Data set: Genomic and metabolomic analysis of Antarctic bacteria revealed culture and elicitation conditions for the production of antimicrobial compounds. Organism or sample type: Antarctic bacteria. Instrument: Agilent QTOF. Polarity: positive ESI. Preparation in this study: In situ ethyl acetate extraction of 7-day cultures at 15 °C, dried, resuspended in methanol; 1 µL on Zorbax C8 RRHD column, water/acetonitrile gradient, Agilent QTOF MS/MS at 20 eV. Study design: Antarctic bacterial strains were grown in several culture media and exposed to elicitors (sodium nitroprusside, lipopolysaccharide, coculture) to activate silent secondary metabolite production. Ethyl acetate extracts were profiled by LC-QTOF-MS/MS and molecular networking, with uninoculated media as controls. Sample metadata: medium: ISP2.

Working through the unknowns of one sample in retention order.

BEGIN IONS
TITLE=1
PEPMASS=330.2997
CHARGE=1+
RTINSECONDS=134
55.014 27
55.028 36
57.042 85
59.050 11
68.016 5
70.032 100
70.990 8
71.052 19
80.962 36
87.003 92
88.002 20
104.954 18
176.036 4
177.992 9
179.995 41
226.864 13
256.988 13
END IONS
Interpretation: Best ion formula, uncertain: C19H40NO3+. Much of the strong signal is not assigned to this ion.

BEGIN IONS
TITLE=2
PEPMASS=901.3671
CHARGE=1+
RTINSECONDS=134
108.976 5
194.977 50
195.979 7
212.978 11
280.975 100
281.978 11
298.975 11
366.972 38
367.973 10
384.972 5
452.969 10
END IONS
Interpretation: [M+Na]+ of C40H62O21, probably CC(O)CC(=O)OC(C)CC(=O)OC(C)CC(=O)OC(C)CC(=O)OC(C)CC(=O)OC(C)CC(=O)OC(C)CC(=O)OC(C)CC(=O)OC(C)CC(=O)OC(C)CC(=O)O. Class: Carboxylic acids and derivatives. A better scan would help confirm this. Confidence 0.72.
Annotated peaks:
  298.975: C3H7O16+
  194.977: C4H3O9+
  108.976: CHO6+
Chance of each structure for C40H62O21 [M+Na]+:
  CC(O)CC(=O)OC(C)CC(=O)OC(C)CC(=O)OC(C)CC(=O)OC(C)CC(=O)OC(C)CC(=O)OC(C)CC(=O)OC(C)CC(=O)OC(C)CC(=O)OC(C)CC(=O)O, p=72%
  not listed, p=28%

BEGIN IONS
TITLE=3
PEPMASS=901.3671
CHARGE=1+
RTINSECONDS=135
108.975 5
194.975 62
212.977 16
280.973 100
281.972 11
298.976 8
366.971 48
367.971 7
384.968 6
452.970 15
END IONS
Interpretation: [M+Na]+ of C40H62O21, probably CC(O)CC(=O)OC(C)CC(=O)OC(C)CC(=O)OC(C)CC(=O)OC(C)CC(=O)OC(C)CC(=O)OC(C)CC(=O)OC(C)CC(=O)OC(C)CC(=O)OC(C)CC(=O)O. A better scan would help confirm this. Confidence 0.72.
Annotated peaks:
  280.973: C5H6NaO12+
  108.975: CHO6+
Chance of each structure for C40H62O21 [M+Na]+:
  CC(O)CC(=O)OC(C)CC(=O)OC(C)CC(=O)OC(C)CC(=O)OC(C)CC(=O)OC(C)CC(=O)OC(C)CC(=O)OC(C)CC(=O)OC(C)CC(=O)OC(C)CC(=O)O, p=72%
  not listed, p=28%

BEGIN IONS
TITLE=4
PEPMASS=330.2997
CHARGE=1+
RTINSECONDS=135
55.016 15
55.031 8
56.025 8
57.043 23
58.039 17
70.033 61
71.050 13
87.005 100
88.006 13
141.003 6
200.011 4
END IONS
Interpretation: Best ion formula, uncertain: C19H40NO3+. A better scan would help confirm this. Much of the strong signal is not assigned to this ion.

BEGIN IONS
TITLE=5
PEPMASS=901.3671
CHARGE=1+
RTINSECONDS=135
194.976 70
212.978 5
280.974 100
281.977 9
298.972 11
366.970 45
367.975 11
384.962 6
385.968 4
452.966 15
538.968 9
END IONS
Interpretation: [M+Na]+ of C40H62O21, probably CC(O)CC(=O)OC(C)CC(=O)OC(C)CC(=O)OC(C)CC(=O)OC(C)CC(=O)OC(C)CC(=O)OC(C)CC(=O)OC(C)CC(=O)OC(C)CC(=O)OC(C)CC(=O)O. Class: Carboxylic acids and derivatives. A better scan would help confirm this. Confidence 0.72.
Annotated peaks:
  384.962: C11H6NaO14+
  298.972: C3H7O16+
Chance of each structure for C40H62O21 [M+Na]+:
  CC(O)CC(=O)OC(C)CC(=O)OC(C)CC(=O)OC(C)CC(=O)OC(C)CC(=O)OC(C)CC(=O)OC(C)CC(=O)OC(C)CC(=O)OC(C)CC(=O)OC(C)CC(=O)O, p=72%
  not listed, p=28%

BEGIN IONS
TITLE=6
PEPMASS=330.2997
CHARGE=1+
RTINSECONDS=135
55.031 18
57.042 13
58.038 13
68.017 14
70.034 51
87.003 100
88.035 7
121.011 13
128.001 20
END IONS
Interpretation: Best ion formula, uncertain: C19H40NO3+. A better scan would help confirm this. Much of the strong signal is not assigned to this ion.

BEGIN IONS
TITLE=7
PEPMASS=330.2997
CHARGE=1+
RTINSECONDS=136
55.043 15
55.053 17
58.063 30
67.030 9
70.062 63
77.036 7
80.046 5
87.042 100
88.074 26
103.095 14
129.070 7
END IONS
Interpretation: Best ion formula, uncertain: C19H40NO3+. Confidence 0.61.
Annotated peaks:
  87.042: C4H7O2+
  58.063: C3H8N+
  55.053: C4H7+

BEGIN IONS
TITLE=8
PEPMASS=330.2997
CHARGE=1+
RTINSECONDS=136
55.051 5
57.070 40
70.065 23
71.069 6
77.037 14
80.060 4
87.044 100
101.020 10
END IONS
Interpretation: Likely formula C19H39NO3 ([M+H]+, ion C19H40NO3+). Confidence 0.73.
Annotated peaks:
  87.044: C4H7O2+
  77.037: C6H5+
  70.065: C4H8N+
  57.070: C4H9+
